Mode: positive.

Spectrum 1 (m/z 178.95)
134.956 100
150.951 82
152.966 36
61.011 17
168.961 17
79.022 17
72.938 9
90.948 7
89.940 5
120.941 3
Likely inorganic or metal-containing ion. It comes off at 1.2 min.

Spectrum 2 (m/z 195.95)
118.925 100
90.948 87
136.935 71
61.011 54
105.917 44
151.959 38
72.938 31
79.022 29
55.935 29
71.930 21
Likely inorganic or metal-containing ion. It comes off at 1.3 min.

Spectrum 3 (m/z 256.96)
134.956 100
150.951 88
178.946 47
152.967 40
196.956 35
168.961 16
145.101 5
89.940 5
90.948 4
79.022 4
Likely inorganic or metal-containing ion. It comes off at 1.3 min.

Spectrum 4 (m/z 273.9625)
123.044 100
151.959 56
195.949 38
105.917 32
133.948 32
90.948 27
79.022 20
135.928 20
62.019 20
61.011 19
Likely inorganic or metal-containing ion. It comes off at 1.3 min.

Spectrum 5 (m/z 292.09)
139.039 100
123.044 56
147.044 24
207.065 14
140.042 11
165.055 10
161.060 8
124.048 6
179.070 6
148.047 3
Likely epicatechin, Oc1cc(O)c2c(c1)OC(c1ccc(O)c(O)c1)C(O)C2 (C15H14O6, [M+H]+). Class: Flavonoids. The selected precursor is its M+1 isotope peak. It comes off at 1.3 min.

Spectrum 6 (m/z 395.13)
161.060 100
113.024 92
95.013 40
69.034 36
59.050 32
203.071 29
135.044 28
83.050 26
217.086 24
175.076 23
Fragments with one fitting formula: 113.024 C5H5O3+, 95.013 C5H3O2+, 83.050 C5H7O+, 69.034 C4H5O+. It comes off at 1.3 min.

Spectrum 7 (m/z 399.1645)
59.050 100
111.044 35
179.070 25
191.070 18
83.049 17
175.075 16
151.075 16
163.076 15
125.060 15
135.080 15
Fragments with one fitting formula: 135.080 C9H11O+, 125.060 C7H9O2+, 111.044 C6H7O2+, 83.049 C5H7O+, 59.050 C3H7O+. It comes off at 1.4 min.

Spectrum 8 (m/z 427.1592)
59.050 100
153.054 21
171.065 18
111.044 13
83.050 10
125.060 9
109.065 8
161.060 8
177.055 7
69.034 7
Fragments with one fitting formula: 125.060 C7H9O2+, 111.044 C6H7O2+, 109.065 C7H9O+, 83.050 C5H7O+, 69.034 C4H5O+, 59.050 C3H7O+. It comes off at 1.4 min.

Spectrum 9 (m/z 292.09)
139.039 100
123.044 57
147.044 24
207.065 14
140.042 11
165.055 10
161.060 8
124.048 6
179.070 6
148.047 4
Likely epicatechin, Oc1cc(O)c2c(c1)OC(c1ccc(O)c(O)c1)C(O)C2 (C15H14O6, [M+H]+). Class: Flavonoids. The selected precursor is its M+1 isotope peak. It comes off at 1.4 min.

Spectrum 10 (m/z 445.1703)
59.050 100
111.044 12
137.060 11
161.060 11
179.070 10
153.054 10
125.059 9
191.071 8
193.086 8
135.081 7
Fragments with one fitting formula: 135.081 C9H11O+, 111.044 C6H7O2+, 59.050 C3H7O+. It comes off at 1.4 min.

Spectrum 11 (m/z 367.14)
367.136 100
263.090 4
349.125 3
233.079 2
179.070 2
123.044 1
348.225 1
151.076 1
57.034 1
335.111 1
Fragments with one fitting formula: 151.076 C9H11O2+, 123.044 C7H7O2+, 57.034 C3H5O+. It comes off at 1.4 min.

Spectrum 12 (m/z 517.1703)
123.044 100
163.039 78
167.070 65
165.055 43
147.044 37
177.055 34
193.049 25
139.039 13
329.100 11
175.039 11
Fragments with one fitting formula: 139.039 C7H7O3+, 123.044 C7H7O2+. It comes off at 1.4 min.

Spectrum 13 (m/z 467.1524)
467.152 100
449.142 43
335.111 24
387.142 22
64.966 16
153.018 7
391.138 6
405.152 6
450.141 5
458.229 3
No annotation. It comes off at 1.4 min.

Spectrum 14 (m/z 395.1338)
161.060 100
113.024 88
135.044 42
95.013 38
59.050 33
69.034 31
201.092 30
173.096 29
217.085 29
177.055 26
Fragments with one fitting formula: 113.024 C5H5O3+, 95.013 C5H3O2+, 69.034 C4H5O+. It comes off at 1.4 min.

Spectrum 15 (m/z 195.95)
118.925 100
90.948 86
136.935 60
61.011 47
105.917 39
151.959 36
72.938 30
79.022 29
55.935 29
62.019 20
Likely inorganic or metal-containing ion. It comes off at 1.4 min.

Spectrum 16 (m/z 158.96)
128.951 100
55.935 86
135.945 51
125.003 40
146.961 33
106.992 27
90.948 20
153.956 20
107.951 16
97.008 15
Likely inorganic or metal-containing ion. It comes off at 1.4 min.

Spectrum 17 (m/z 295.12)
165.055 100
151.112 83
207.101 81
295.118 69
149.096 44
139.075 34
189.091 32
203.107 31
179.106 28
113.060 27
Fragments with one fitting formula: 151.112 C10H15O+, 149.096 C10H13O+, 113.060 C6H9O2+. It comes off at 1.4 min.

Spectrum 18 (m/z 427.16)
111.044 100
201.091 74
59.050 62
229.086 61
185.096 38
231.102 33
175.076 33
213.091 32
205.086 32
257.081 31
Fragments with one fitting formula: 111.044 C6H7O2+. It comes off at 1.5 min.

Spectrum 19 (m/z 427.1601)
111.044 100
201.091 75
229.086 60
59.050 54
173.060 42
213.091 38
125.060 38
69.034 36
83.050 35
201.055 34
Fragments with one fitting formula: 125.060 C7H9O2+, 111.044 C6H7O2+, 83.050 C5H7O+, 69.034 C4H5O+. It comes off at 1.5 min.

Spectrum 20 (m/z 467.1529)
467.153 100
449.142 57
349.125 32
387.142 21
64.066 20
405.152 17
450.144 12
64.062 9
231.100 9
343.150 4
Unassigned. It comes off at 1.5 min.

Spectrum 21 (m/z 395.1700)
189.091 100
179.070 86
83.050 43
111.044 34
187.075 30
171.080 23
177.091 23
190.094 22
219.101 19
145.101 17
Fragments with one fitting formula: 145.101 C11H13+, 111.044 C6H7O2+, 83.050 C5H7O+. It comes off at 1.5 min.

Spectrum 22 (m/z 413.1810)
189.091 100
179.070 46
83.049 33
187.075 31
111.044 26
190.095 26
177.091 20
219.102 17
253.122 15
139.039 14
Fragments with one fitting formula: 139.039 C7H7O3+, 111.044 C6H7O2+, 83.049 C5H7O+. It comes off at 1.5 min.

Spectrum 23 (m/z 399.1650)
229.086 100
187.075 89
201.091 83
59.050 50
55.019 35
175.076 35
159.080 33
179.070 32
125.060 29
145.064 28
Fragments with one fitting formula: 125.060 C7H9O2+. It comes off at 1.5 min.

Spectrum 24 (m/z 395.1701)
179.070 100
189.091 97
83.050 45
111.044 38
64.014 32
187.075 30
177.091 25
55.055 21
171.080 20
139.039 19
Fragments with one fitting formula: 139.039 C7H7O3+, 111.044 C6H7O2+, 83.050 C5H7O+. It comes off at 1.5 min.

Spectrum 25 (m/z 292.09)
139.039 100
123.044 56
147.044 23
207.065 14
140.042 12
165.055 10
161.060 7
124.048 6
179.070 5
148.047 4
Likely epicatechin, Oc1cc(O)c2c(c1)OC(c1ccc(O)c(O)c1)C(O)C2 (C15H14O6, [M+H]+). Class: Flavonoids. The selected precursor is its M+1 isotope peak. It comes off at 1.5 min.

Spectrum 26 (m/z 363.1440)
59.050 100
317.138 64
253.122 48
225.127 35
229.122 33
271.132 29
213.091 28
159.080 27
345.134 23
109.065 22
Fragments with one fitting formula: 109.065 C7H9O+. It comes off at 1.5 min.

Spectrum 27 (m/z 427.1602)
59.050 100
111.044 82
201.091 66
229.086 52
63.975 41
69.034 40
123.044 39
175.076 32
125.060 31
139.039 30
Fragments with one fitting formula: 139.039 C7H7O3+, 125.060 C7H9O2+, 123.044 C7H7O2+, 111.044 C6H7O2+. It comes off at 1.5 min.

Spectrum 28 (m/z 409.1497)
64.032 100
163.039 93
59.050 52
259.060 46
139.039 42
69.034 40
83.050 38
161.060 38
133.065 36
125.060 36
Fragments with one fitting formula: 139.039 C7H7O3+, 125.060 C7H9O2+, 83.050 C5H7O+, 69.034 C4H5O+. It comes off at 1.5 min.

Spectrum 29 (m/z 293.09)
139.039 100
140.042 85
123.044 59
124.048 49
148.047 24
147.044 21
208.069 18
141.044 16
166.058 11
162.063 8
Fragments with one fitting formula: 139.039 C7H7O3+, 123.044 C7H7O2+. It comes off at 1.5 min.

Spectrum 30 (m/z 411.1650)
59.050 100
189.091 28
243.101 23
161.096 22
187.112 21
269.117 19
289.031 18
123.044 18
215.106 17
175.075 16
Fragments with one fitting formula: 59.050 C3H7O+. It comes off at 1.6 min.

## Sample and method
Organism: Euphorbiaceae
MS platform: Q-Exactive Plus
Preparation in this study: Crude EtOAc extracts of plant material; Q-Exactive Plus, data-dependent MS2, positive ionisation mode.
Sample: material: plant crude extract; setting: New Caledonia; extract: ethyl acetate; method: Q-Exactive Plus, ddMS2, positive mode
Project: New Caledonian Euphorbiaceae part1
Repository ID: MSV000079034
